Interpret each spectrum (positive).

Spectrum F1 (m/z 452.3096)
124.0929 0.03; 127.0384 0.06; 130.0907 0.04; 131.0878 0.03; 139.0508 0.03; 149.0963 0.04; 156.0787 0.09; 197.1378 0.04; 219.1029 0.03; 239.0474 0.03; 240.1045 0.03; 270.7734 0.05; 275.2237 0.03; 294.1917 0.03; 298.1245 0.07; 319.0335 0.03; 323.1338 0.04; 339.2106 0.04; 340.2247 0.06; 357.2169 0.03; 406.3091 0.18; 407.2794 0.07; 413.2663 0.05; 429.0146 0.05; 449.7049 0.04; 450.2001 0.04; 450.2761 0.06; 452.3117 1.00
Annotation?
Ion formula probably C24H42N3O5+. This scan alone may not settle the call. RT 263 s.

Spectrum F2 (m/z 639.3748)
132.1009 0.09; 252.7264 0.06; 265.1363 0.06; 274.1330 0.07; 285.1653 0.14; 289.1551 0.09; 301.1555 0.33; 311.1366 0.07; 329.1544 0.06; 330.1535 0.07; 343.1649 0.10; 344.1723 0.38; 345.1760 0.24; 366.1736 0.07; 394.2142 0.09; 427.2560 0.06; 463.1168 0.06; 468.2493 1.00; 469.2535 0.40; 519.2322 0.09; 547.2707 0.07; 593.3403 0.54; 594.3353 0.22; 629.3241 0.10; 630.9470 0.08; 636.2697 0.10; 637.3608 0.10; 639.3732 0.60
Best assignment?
Likely formula C35H50N4O7 ([M+H]+, ion C35H51N4O7+). Likely class: Tetrapyrroles and derivatives. RT 264 s.
Annotated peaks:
  m/z 639.3732 C35H51N4O7+ (precursor)
  m/z 468.2493 C26H34N3O5+
  m/z 394.2142 C23H28N3O3+
  m/z 345.1760 C14H25N4O6+
  m/z 343.1649 C19H23N2O4+
  m/z 330.1535 C15H24NO7+
  m/z 329.1544 C23H21O2+
  m/z 301.1555 C17H21N2O3+
  m/z 289.1551 C16H21N2O3+
  m/z 274.1330 C18H16N3+
  m/z 132.1009 C6H14NO2+

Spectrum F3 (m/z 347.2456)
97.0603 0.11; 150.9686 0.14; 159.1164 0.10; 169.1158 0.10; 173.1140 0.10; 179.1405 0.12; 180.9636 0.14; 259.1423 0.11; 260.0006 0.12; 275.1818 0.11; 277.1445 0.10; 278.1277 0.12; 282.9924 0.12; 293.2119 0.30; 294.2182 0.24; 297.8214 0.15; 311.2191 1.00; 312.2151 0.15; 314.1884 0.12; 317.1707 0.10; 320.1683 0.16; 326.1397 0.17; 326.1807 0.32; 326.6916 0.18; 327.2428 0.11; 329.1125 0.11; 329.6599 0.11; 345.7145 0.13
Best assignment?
Ion formula probably C18H35O6+. This scan alone may not settle the call. Some main peaks are unassigned, so the spectrum may be mixed. RT 284 s.

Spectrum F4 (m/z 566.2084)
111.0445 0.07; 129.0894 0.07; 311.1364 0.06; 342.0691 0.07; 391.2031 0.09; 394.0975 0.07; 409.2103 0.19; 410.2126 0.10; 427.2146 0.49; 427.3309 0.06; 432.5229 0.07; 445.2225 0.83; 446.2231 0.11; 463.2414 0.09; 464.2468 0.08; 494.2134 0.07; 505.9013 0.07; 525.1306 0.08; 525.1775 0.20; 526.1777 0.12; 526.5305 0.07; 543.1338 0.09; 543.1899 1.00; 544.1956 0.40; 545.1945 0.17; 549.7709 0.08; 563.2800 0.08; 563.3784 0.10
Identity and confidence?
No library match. No formula scored well. Low-mass fragments fit 111.0445 C6H7O2+. RT 283 s.

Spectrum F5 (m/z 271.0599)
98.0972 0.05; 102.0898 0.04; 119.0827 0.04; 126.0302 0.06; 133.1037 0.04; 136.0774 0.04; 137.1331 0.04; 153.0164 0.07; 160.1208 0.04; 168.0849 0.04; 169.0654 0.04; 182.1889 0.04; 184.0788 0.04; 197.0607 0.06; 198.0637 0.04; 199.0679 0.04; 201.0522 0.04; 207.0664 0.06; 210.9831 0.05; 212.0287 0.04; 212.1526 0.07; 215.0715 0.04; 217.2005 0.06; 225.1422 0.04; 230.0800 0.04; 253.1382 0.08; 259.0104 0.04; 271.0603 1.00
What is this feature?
Ion formula probably C15H11O5+. RT 263 s.

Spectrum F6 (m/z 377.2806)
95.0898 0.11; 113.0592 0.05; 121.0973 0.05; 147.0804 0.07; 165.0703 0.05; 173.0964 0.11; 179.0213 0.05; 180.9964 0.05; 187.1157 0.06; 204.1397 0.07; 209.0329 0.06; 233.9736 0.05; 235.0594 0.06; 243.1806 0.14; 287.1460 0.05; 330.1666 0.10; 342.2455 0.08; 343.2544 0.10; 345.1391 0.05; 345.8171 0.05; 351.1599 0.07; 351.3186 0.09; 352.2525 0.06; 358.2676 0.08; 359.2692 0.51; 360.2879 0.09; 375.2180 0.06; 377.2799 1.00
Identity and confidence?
Likely formula C22H36N2O3 ([M+H]+, ion C22H37N2O3+). RT 285 s.

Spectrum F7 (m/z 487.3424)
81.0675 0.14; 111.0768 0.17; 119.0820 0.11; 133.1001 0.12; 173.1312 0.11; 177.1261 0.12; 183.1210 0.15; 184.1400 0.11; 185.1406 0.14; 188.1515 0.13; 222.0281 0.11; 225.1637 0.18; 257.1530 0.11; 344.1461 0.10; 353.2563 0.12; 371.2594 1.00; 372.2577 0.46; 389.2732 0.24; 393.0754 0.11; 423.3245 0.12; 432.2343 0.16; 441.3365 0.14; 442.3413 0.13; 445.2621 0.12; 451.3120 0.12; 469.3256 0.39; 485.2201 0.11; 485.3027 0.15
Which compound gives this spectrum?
Ion formula C30H47O5+; adduct and structure open. RT 278 s.

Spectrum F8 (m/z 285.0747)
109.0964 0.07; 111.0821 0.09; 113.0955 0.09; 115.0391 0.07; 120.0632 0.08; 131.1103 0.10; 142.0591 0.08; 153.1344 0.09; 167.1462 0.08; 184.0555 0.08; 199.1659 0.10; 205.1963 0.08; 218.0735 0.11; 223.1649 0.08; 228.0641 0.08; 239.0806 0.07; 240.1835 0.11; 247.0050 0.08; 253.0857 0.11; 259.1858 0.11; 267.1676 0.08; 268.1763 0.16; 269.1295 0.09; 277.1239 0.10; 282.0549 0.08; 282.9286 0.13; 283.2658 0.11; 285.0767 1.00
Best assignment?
Ion formula probably C16H13O5+. This scan alone may not settle the call. RT 272 s.

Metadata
Source: Mus musculus
Acquired on: maXis
Preparation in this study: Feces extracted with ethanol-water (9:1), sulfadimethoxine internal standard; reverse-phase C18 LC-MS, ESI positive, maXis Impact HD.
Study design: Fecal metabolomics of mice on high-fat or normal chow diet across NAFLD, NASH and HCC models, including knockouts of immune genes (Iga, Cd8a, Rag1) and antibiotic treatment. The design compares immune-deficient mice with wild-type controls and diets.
Genotype: Iga knockout
Antibiotics: none
Extract: ethanol-water (9:1)
Method: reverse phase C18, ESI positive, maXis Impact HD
Material: feces
Health: NASH, adenomas, no IgA
Strain: C57Bl/6
Treatment: normal chow diet
Time: 11 months
Study: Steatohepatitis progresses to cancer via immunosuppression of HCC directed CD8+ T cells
